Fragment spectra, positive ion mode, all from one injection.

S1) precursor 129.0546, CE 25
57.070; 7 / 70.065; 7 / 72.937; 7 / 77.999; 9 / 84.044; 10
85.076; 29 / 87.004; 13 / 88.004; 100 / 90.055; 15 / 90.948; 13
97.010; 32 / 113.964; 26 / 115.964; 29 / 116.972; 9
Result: Ion formula C6H9O3+; adduct and structure open. A better scan would help confirm this. Much of the strong signal is not assigned to this ion. Observed at 9.1 min.

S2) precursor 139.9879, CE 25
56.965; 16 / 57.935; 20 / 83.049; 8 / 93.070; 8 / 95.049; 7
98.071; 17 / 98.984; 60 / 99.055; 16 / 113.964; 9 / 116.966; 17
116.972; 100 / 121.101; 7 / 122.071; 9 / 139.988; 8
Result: Likely inorganic or metal-containing ion. Observed at 9.2 min.

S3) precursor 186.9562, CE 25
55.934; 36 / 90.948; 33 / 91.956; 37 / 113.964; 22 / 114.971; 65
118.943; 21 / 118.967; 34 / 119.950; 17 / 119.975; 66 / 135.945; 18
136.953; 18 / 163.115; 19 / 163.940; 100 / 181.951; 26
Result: Likely inorganic or metal-containing ion. Observed at 9.2 min.

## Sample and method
Organism or sample type: Homo sapiens
MS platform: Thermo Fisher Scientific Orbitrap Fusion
Material: breast milk
Clinical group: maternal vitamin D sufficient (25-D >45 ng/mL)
Extract: methanol
This injection: sample source: Maternal Breast Milk MS Ionization; chromatography: Reversed phase; Phenomenex Luna C18 (100 mm x 1 mm, 3-micron, 100 angstrom Pore)
Title: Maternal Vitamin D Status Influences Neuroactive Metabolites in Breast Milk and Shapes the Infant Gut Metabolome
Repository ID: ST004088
